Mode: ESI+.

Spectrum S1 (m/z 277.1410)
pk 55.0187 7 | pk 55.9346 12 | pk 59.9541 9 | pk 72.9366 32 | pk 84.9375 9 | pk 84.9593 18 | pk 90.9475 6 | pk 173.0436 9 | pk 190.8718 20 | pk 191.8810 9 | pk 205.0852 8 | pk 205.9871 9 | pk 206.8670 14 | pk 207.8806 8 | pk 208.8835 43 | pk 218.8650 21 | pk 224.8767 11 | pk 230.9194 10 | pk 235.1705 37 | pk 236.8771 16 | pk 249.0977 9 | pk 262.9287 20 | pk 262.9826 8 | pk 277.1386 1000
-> Reads as inorganic or metal-containing ion. Estimated probability 0.80. tR 11.8 min. Collision energy 32.

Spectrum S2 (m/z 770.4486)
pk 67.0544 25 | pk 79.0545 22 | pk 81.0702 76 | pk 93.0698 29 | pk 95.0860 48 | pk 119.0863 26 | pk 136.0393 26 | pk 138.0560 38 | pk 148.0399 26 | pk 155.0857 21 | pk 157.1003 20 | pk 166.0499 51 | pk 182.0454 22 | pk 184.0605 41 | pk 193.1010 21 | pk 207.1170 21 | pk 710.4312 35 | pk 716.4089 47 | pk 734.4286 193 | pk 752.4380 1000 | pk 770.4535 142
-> Tentative composition C44H60N5O7+. Estimated probability 0.57. tR 11.8 min. Collision energy 32.
Assigned peaks: 770.4535 precursor | 752.4380 C44H58N5O6+ (H2O lost) | 734.4286 C44H56N5O5+ (2 H2O lost) | 184.0605 C8H10NO4+ | 166.0499 C8H8NO3+ | 95.0860 C7H11+ | 81.0702 C6H9+

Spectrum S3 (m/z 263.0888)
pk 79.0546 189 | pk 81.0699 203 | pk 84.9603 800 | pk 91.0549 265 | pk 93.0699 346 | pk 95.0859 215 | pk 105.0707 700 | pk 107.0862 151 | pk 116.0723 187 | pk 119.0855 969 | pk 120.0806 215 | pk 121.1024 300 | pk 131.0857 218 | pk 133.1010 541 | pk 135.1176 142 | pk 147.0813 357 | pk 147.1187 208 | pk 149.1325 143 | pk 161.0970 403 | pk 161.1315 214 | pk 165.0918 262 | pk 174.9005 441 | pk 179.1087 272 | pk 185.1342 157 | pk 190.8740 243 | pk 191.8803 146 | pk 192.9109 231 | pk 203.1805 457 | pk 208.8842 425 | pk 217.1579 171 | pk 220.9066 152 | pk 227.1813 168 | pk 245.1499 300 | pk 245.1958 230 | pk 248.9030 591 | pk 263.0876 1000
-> Low-mass fragments fit 165.0918 C10H13O2+, 133.1010 C10H13+, 131.0857 C10H11+, 120.0806 C8H10N+, 119.0855 C9H11+, 95.0859 C7H11+, 93.0699 C7H9+, 91.0549 C7H7+, 81.0699 C6H9+, 79.0546 C6H7+. Possible markers: 120.0806 (phenylalanine immonium), 91.0549 (benzyl or tropylium). No formula scored well. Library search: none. tR 11.8 min. Collision energy 32.

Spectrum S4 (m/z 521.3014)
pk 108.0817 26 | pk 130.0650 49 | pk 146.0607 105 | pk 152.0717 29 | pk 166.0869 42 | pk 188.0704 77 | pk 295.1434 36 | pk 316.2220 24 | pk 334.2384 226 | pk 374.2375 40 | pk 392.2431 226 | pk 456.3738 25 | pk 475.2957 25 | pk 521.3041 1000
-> Tentative composition C31H41N2O5+. This ion alone may not settle the call. Estimated probability 0.71. tR 11.8 min. Collision energy 32.
Assigned peaks: 521.3041 precursor | 475.2957 C30H39N2O3+ (CH2O2 lost) | 392.2431 C22H34NO5+ (C9H7N lost) | 334.2384 C20H32NO3+ (C11H9NO2 lost) | 295.1434 C18H19N2O2+ | 188.0704 C11H10NO2+ | 166.0869 C9H12NO2+ | 152.0717 C8H10NO2+ | 146.0607 C9H8NO+ | 130.0650 C9H8N+ | 108.0817 C7H10N+

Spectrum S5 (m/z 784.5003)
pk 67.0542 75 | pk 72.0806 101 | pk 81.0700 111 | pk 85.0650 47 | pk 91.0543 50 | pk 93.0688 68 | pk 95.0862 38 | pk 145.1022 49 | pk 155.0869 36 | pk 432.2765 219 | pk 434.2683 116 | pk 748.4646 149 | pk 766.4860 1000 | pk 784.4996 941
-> Tentative composition C45H70NO10+. tR 11.8 min. Collision energy 32.

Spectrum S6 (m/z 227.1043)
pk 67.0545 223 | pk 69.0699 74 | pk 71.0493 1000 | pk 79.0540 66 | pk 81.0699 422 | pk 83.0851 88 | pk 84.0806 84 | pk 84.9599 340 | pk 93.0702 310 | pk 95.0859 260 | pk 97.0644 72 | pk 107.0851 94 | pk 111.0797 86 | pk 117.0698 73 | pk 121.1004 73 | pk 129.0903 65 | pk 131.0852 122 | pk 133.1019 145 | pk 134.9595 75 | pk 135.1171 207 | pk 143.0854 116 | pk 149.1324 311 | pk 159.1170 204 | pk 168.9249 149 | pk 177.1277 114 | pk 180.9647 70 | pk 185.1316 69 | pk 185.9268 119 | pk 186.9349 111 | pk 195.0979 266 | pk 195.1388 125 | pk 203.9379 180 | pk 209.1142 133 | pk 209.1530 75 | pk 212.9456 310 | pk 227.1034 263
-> Low-mass fragments fit 159.1170 C12H15+, 143.0854 C11H11+, 135.1171 C10H15+, 133.1019 C10H13+, 131.0852 C10H11+, 117.0698 C9H9+, 107.0851 C8H11+, 95.0859 C7H11+, 93.0702 C7H9+, 84.0806 C5H10N+, 83.0851 C6H11+, 81.0699 C6H9+, 79.0540 C6H7+, 71.0493 C4H7O+, 69.0699 C5H9+, 67.0545 C5H7+. No formula scored well. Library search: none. The spectrum may be mixed. tR 11.8 min. Collision energy 32.

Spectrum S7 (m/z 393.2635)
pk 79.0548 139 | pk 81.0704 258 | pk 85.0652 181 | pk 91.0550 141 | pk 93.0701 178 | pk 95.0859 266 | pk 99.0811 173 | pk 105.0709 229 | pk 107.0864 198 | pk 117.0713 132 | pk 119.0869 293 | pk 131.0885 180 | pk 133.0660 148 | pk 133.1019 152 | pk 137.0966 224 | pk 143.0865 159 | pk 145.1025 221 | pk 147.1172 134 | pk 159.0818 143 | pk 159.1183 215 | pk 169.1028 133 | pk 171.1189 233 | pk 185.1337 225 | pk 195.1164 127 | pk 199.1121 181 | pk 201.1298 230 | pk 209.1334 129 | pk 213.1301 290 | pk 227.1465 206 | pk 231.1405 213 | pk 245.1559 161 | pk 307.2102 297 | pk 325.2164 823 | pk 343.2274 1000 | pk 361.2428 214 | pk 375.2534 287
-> Tentative composition C23H37O5+. A better scan would help confirm this. Estimated probability 0.85. tR 11.8 min. Collision energy 32.
Assigned peaks: 375.2534 C23H35O4+ (H2O lost) | 343.2274 C22H31O3+ (CH6O2 lost) | 325.2164 C22H29O2+ (CH8O3 lost) | 209.1334 C16H17+ (C7H20O5 lost) | 199.1121 C14H15O+ (C9H22O4 lost) | 195.1164 C15H15+ (C8H22O5 lost) | 147.1172 C11H15+ | 143.0865 C11H11+ | 137.0966 C9H13O+ | 133.1019 C10H13+ | 107.0864 C8H11+ | 105.0709 C8H9+ | 99.0811 C6H11O+ | 95.0859 C7H11+ | 93.0701 C7H9+ | 91.0550 C7H7+ | 85.0652 C5H9O+ | 81.0704 C6H9+ | 79.0548 C6H7+

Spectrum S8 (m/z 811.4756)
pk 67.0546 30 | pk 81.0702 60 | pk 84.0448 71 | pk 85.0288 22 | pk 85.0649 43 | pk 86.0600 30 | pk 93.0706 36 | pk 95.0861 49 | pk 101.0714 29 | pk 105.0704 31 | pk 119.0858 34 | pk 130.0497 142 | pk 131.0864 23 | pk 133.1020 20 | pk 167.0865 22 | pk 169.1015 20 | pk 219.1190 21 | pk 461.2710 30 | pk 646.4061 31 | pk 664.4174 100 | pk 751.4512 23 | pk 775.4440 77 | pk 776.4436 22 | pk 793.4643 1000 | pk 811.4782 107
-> Neutral losses: H2O to 793.4643. Low-mass fragments fit 130.0497 C5H8NO3+, 84.0448 C4H6NO+, 81.0702 C6H9+. No formula scored well. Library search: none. tR 11.8 min. Collision energy 32.

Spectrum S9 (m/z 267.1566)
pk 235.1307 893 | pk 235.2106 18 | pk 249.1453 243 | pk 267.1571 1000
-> Likely formula C13H24O4 ([M+Na]+, ion C13H24NaO4+). A better scan would help confirm this. Estimated probability 0.79. tR 11.8 min. Collision energy 32.
Assigned peaks: 267.1571 precursor | 235.1307 C12H20NaO3+ (CH4O lost)
Candidates for C13H24O4 [M+Na]+, with the chance of each: Brassylic acid, O=C(O)CCCCCCCCCCCC(=O)O, p=0.12 | something else, p=0.88

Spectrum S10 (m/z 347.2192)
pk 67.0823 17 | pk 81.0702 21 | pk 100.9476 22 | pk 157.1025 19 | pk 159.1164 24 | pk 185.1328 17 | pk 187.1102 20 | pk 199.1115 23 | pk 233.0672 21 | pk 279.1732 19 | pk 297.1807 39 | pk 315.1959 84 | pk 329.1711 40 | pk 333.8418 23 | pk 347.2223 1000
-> Low-mass fragments fit 81.0702 C6H9+. No formula scored well. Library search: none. tR 11.8 min. Collision energy 32.

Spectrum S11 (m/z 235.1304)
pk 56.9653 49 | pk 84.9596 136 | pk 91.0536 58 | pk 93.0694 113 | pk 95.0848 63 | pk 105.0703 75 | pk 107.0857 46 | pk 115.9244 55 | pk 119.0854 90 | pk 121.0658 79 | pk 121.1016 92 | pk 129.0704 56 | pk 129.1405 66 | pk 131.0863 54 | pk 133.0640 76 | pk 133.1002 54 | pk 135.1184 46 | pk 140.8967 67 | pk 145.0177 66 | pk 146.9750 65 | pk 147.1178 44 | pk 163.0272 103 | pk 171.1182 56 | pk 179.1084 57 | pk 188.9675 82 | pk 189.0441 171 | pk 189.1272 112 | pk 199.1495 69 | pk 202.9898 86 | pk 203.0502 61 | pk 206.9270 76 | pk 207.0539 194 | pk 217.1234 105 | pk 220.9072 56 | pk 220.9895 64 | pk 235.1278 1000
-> Low-mass fragments fit 121.1016 C9H13+, 107.0857 C8H11+, 93.0694 C7H9+. No formula scored well. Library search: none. tR 11.9 min. Collision energy 32.

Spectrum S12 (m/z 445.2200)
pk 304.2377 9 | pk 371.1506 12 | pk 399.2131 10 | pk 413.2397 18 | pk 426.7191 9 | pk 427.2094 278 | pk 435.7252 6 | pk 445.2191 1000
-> Tentative composition C23H34NaO7+. Estimated probability 0.51. tR 11.9 min. Collision energy 32.
Assigned peaks: 445.2191 precursor | 427.2094 C23H32NaO6+ (H2O lost)

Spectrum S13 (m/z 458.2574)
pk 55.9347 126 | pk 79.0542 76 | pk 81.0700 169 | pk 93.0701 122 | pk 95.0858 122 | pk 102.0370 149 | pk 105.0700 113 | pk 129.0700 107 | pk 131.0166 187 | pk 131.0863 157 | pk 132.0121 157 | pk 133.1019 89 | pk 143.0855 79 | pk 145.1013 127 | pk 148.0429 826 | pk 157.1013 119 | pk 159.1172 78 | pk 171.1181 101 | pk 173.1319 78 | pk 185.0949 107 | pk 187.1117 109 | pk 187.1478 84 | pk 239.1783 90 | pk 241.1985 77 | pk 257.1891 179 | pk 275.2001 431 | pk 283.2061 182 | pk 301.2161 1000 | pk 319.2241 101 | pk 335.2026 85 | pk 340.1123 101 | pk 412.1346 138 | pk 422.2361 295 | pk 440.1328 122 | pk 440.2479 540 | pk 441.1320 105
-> Likely formula C23H39NO6S ([M+H]+, ion C23H40NO6S+). Estimated probability 0.85. tR 11.9 min. Collision energy 32.
Assigned peaks: 440.2479 C23H38NO5S+ (H2O lost) | 422.2361 C23H36NO4S+ (2 H2O lost) | 301.2161 C20H29O2+ (C3H11NO4S lost) | 283.2061 C20H27O+ (C3H13NO5S lost) | 275.2001 C18H27O2+ (C5H13NO4S lost) | 241.1985 C15H29S+ | 187.1478 C14H19+ | 187.1117 C13H15O+ | 173.1319 C13H17+ | 159.1172 C12H15+ | 157.1013 C12H13+ | 148.0429 C5H10NO2S+ | 145.1013 C11H13+ | 143.0855 C11H11+ | 133.1019 C10H13+ | 132.0121 C4H6NO2S+ | 131.0863 C10H11+ | 131.0166 C5H7O2S+ | 129.0700 C10H9+ | 105.0700 C8H9+ | 102.0370 C4H8NS+ | 95.0858 C7H11+ | 93.0701 C7H9+ | 81.0700 C6H9+ | 79.0542 C6H7+
Candidates for C23H39NO6S [M+H]+, with the chance of each: eLTB3, CCCCCC=CCC(O)CC=CC=CC(SCC(N)C(=O)O)C(O)CCCC(=O)O, p=0.10 | something else, p=0.90

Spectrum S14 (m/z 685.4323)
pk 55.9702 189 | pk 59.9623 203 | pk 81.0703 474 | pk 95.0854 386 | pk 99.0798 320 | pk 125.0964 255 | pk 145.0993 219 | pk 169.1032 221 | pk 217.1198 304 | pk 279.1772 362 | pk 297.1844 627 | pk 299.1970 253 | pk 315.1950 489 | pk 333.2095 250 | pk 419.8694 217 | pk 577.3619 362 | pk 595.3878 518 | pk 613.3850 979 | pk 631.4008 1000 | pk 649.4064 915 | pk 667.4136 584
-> Neutral losses: 3 H2O to 631.4008. Low-mass fragments fit 125.0964 C8H13O+, 95.0854 C7H11+, 81.0703 C6H9+. No formula scored well. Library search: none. tR 11.9 min. Collision energy 32.

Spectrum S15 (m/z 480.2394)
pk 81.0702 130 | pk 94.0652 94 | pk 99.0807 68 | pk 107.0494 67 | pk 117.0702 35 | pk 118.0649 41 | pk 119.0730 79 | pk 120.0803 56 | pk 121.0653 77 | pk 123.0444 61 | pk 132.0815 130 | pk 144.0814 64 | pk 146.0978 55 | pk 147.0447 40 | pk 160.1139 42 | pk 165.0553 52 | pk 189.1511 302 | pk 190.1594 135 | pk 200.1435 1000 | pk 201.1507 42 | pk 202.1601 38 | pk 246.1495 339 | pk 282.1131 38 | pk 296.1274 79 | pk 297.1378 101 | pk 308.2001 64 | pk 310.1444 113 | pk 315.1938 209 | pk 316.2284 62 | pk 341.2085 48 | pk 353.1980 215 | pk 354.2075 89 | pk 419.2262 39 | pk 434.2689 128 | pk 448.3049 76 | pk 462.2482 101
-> Likely formula C23H39NO6S ([M+Na]+, ion C23H39NNaO6S+). A better scan would help confirm this. Estimated probability 0.92. The spectrum may be mixed. tR 11.9 min. Collision energy 32.
Assigned peaks: 341.2085 C20H30NaO3+ (C3H9NO3S lost) | 316.2284 C20H30NO2+ (C3H9NaO4S lost) | 315.1938 C18H28NaO3+ (C5H11NO3S lost) | 310.1444 C14H25NNaO3S+ (C9H14O3 lost) | 308.2001 C21H26NO+ (C2H13NaO5S lost) | 297.1378 C12H25O6S+ (C11H14NNa lost) | 246.1495 C15H20NO2+ | 200.1435 C14H18N+ | 190.1594 C13H20N+ | 189.1511 C13H19N+• | 165.0553 C9H9O3+ | 147.0447 C9H7O2+ | 144.0814 C10H10N+ | 132.0815 C9H10N+ | 123.0444 C7H7O2+ | 121.0653 C8H9O+ | 120.0803 C8H10N+ | 118.0649 C8H8N+ | 107.0494 C7H7O+ | 99.0807 C6H11O+ | 94.0652 C6H8N+ | 81.0702 C6H9+

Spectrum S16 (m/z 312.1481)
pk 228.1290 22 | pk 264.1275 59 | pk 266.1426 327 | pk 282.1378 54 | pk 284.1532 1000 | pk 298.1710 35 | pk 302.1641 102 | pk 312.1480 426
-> Probably not a sample metabolite as such: calcium adduct ion, CaC14H26NO4+. Estimated probability 0.62. tR 11.9 min. Collision energy 32.

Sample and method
Species: Homo sapiens
Instrument: Thermo Q Exactive HF-X Orbitrap
Preparation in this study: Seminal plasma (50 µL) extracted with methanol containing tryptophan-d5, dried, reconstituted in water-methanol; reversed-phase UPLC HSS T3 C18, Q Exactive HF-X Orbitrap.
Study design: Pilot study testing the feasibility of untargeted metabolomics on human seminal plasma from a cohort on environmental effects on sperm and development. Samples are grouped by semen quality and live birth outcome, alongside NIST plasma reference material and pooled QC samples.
Clinical group: low semen quality
Birth outcome: Not-live birth
Material: seminal plasma
Run details: seminal quality: LSQ
Study: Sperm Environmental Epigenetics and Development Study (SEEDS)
